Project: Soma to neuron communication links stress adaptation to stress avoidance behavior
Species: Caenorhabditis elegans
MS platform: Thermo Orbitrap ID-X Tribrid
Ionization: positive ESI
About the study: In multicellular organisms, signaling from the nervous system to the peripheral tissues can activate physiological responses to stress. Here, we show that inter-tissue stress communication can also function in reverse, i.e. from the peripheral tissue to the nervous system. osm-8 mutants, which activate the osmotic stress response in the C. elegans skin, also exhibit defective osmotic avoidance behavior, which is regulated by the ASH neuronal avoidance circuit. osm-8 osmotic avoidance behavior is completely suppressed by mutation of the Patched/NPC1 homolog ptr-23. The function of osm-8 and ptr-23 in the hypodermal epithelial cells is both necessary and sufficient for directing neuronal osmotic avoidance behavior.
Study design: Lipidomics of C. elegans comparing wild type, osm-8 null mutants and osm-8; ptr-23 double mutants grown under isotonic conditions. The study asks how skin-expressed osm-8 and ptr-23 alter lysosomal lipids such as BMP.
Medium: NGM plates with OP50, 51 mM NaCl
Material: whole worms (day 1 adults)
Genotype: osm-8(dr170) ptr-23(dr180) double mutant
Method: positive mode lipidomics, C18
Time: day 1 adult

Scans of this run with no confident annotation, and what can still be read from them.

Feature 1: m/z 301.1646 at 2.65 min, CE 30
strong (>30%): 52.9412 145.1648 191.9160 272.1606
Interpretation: Best ion formula, uncertain: C15H25O6+. Another ion of the same compound would help confirm this. Much of the strong signal is not assigned to this ion. The spectrum may be mixed.

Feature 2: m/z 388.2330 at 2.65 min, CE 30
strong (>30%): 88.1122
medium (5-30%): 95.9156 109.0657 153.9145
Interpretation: Best ion formula, uncertain: C19H34NO7+. Another ion of the same compound would help confirm this. The spectrum may be mixed.
Assigned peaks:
- 88.1122: C5H14N+

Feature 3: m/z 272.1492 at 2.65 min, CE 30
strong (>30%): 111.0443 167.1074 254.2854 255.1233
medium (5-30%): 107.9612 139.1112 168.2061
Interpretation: Ion formula C13H22NO5+; adduct and structure open. A better scan would help confirm this. The spectrum may be mixed.

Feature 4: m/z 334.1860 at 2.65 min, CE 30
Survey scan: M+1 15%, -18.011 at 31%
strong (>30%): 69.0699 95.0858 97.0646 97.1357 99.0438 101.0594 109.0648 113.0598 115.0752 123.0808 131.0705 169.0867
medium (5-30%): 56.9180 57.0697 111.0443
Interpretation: Ion formula C15H28NO7+; adduct and structure open. A better scan would help confirm this.
Assigned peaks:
- 131.0705: C6H11O3+
- 123.0808: C8H11O+
- 115.0752: C6H11O2+
- 113.0598: C6H9O2+
- 111.0443: C6H7O2+
- 109.0648: C7H9O+
- 101.0594: C5H9O2+
- 99.0438: C5H7O2+
- 97.0646: C6H9O+
- 95.0858: C7H11+
- 69.0699: C5H9+
- 57.0697: C4H9+

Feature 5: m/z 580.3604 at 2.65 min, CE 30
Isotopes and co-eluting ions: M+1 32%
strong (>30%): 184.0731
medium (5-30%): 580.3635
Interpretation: Best ion formula, uncertain: C28H55NO9P+. Likely class: Glycerophospholipids.
Assigned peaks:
- 580.3635: precursor
- 184.0731: C5H15NO4P+

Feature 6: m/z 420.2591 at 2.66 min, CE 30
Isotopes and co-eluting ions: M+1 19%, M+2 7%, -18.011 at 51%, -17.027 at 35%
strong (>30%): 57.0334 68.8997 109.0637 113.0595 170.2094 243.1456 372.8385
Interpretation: Best ion formula, uncertain: C20H38NO8+. A better scan would help confirm this.
Assigned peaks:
- 113.0595: C6H9O2+
- 109.0637: C7H9O+
- 57.0334: C3H5O+

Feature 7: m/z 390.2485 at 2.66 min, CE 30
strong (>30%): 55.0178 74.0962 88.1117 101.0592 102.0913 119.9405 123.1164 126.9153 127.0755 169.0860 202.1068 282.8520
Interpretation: Best ion formula, uncertain: C19H36NO7+. The spectrum may be mixed.
Assigned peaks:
- 202.1068: C9H16NO4+
- 169.0860: C9H13O3+
- 127.0755: C7H11O2+
- 123.1164: C9H15+
- 102.0913: C5H12NO+
- 101.0592: C5H9O2+
- 88.1117: C5H14N+
- 74.0962: C4H12N+
- 55.0178: C3H3O+

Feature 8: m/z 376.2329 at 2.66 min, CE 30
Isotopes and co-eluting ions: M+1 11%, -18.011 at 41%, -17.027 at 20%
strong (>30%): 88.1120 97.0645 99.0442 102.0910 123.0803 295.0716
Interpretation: Ion formula C18H34NO7+; adduct and structure open. A better scan would help confirm this.
Assigned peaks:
- 123.0803: C8H11O+
- 102.0910: C5H12NO+
- 99.0442: C5H7O2+
- 97.0645: C6H9O+
- 88.1120: C5H14N+

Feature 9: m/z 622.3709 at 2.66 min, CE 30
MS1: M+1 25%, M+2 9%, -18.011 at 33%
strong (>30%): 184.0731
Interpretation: A weak lead: PC 22:2;O2, C30H56NO10P, [M+H]+.
Assigned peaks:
- 184.0731: C5H15NO4P+

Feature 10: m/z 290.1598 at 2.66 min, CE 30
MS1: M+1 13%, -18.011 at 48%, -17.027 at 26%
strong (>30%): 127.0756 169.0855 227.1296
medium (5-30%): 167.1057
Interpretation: C13H24NO6+; most likely C13H20O6 as [M+NH4]+. No structure assigned.
Assigned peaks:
- 169.0855: C9H13O3+
- 167.1057: C10H15O2+
- 127.0756: C7H11O2+

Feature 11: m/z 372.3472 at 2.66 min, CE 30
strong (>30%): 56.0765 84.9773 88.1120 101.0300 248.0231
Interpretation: Best ion formula, uncertain: C22H46NO3+. Much of the strong signal is not assigned to this ion. The spectrum may be mixed.

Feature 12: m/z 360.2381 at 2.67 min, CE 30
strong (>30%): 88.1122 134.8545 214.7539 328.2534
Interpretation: Ion formula C18H34NO6+; adduct and structure open. A better scan would help confirm this. Much of the strong signal is not assigned to this ion. The spectrum may be mixed.

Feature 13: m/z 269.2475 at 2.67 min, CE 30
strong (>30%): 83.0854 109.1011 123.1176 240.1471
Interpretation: Best ion formula, uncertain: C17H33O2+. The spectrum may be mixed.
Assigned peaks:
- 123.1176: C9H15+
- 109.1011: C8H13+
- 83.0854: C6H11+
Possible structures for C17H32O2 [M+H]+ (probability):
- 4-[3-(4-hydroxycyclohexyl)pentan-3-yl]cyclohexan-1-ol, CCC(CC)(C1CCC(O)CC1)C1CCC(O)CC1: 0.09
- 7-Methyl-Z-tetradecen-1-ol acetate, CCCCCC=CC(C)CCCCCCOC(C)=O: 0.04
- 2-(2-cyclohexylethyl)nonanoic acid, CCCCCCCC(CCC1CCCCC1)C(=O)O: 0.03
- something else: 0.84

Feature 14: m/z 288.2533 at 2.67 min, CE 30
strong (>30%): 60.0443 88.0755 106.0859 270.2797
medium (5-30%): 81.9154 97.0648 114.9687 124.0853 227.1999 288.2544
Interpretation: Likely Lauryl diethanolamide, CCCCCCCCCCCC(=O)N(CCO)CCO or a close isomer (C16H33NO3, [M+H]+). Likely class: Fatty Acyls. The spectrum may be mixed.
Assigned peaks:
- 288.2544: precursor
- 227.1999: C14H27O2+ (loss of C2H7NO)
- 106.0859: C4H12NO2+
- 97.0648: C6H9O+
- 88.0755: C4H10NO+
- 60.0443: C2H6NO+
Possible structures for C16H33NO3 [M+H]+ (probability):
- Lauryl diethanolamide, CCCCCCCCCCCC(=O)N(CCO)CCO: 0.73
- something else: 0.27

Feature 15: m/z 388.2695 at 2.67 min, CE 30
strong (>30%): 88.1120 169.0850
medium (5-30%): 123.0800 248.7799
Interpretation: Best ion formula, uncertain: C20H38NO6+. A better scan would help confirm this. The spectrum may be mixed.
Assigned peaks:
- 169.0850: C9H13O3+
- 123.0800: C8H11O+
- 88.1120: C5H14N+
